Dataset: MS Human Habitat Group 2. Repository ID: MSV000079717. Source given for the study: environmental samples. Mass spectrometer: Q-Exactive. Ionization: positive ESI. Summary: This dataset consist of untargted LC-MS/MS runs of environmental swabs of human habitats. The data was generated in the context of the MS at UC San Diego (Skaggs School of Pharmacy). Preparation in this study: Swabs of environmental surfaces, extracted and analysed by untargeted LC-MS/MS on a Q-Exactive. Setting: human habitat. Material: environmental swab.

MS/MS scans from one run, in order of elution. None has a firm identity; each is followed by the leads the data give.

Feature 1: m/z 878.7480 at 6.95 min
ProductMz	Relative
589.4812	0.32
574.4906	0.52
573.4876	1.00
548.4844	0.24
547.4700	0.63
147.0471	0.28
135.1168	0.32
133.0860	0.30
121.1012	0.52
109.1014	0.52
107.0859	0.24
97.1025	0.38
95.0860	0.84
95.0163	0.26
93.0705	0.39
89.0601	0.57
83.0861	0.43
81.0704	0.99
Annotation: Small ions: 135.1168 C10H15+, 133.0860 C6H13O3+, 121.1012 C9H13+, 109.1014 C8H13+, 107.0859 C8H11+, 95.0860 C7H11+, 93.0705 C7H9+, 89.0601 C4H9O2+, 83.0861 C6H11+, 81.0704 C6H9+. Possible markers: 133.0860 (polyethylene glycol unit), 89.0601 (polyethylene glycol unit). No formula scored well. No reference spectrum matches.

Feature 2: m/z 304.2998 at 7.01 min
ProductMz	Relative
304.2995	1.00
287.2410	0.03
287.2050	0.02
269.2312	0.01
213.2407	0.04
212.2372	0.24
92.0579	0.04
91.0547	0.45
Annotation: [M]+ of C21H38N; probably Benzododecinium, CCCCCCCCCCCC[N+](C)(C)Cc1ccccc1 or a near isomer. Class: Benzene and substituted derivatives. A better scan would help confirm this.
Peak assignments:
304.2995: precursor
212.2372: C14H30N+ (loss of C7H8)
91.0547: C7H7+
Possible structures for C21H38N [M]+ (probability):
Benzododecinium, CCCCCCCCCCCC[N+](C)(C)Cc1ccccc1 90%
none of these 10%

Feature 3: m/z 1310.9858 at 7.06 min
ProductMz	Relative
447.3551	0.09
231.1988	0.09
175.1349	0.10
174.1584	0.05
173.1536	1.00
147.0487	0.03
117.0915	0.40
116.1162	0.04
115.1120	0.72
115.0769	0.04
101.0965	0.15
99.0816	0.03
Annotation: Small ions: 117.0915 C6H13O2+, 115.1120 C7H15O+, 101.0965 C6H13O+. No formula scored well. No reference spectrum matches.

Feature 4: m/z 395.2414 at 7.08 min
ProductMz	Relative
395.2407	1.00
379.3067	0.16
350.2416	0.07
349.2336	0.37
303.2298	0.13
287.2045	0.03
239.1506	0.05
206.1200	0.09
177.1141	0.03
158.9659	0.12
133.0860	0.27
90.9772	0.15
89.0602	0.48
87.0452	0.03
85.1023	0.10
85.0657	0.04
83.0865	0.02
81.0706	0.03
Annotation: Ion formula probably C20H36NaO6+. A better scan would help confirm this.
Peak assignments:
395.2407: precursor
349.2336: C19H34NaO4+ (loss of CH2O2)
303.2298: C18H32NaO2+ (loss of C2H4O4)
133.0860: C6H13O3+
89.0602: C4H9O2+
85.0657: C5H9O+
83.0865: C6H11+
81.0706: C6H9+

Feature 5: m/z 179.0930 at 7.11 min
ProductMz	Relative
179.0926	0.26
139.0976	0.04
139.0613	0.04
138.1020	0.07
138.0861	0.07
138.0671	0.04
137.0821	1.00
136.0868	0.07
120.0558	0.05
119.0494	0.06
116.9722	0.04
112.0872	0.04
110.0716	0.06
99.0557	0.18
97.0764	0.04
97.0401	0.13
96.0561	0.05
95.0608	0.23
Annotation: Ion C8H11N4O+, likely [M+H]+ of C8H10N4O; structure open.
Peak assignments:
179.0926: precursor
137.0821: C6H9N4+ (loss of C2H2O)
136.0868: C7H10N3+ (loss of HNCO)
120.0558: C6H6N3+ (loss of C2H5NO)
110.0716: C5H8N3+ (loss of C3H3NO)
99.0557: C4H7N2O+ (loss of C4H4N2)
97.0764: C5H9N2+ (loss of C3H2N2O)
97.0401: C4H5N2O+ (loss of C4H6N2)
96.0561: C4H6N3+ (loss of C4H5NO)
95.0608: C5H7N2+ (loss of C3H4N2O)

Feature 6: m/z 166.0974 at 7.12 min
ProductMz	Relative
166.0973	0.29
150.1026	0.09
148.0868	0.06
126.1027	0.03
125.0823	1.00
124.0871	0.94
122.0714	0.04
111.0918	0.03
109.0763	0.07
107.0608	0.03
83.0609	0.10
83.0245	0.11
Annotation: Ion C8H12N3O+, likely [M+H]+ of C8H11N3O; structure open.
Peak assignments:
166.0973: precursor
148.0868: C8H10N3+ (loss of H2O)
124.0871: C6H10N3+ (loss of C2H2O)
122.0714: C6H8N3+ (loss of C2H4O)
109.0763: C6H9N2+ (loss of C2H3NO)
83.0609: C4H7N2+ (loss of C4H5NO)
83.0245: C3H3N2O+ (loss of C5H9N)
Possible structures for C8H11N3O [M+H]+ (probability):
N-(2,5-dimethylpyrimidin-4-yl)acetamide, CC(=O)Nc1nc(C)ncc1C (in silico) 9%
CC(=O)Nc1cnc(C)nc1C (in silico) 4%
CC(=O)Nc1nc(C)cnc1C (in silico) 4%
none of these 83%

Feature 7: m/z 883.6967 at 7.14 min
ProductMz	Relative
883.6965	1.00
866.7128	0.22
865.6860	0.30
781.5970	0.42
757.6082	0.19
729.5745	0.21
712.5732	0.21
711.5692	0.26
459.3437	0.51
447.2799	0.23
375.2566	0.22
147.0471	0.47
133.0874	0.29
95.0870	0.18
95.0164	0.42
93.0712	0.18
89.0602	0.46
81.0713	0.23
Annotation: Precursor loses H2O to 865.6860. Small ions: 89.0602 C4H9O2+. Possible markers: 89.0602 (polyethylene glycol unit). No formula scored well. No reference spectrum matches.

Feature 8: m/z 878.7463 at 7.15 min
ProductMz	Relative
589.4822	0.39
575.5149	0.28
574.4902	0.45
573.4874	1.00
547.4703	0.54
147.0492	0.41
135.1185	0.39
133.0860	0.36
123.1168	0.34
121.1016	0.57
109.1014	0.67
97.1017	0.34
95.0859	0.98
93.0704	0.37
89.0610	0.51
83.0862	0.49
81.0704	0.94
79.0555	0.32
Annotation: Small ions: 133.0860 C6H13O3+, 123.1168 C9H15+, 121.1016 C9H13+, 109.1014 C8H13+, 97.1017 C7H13+, 95.0859 C7H11+, 93.0704 C7H9+, 83.0862 C6H11+, 81.0704 C6H9+. Possible markers: 133.0860 (polyethylene glycol unit). No formula scored well. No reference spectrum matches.
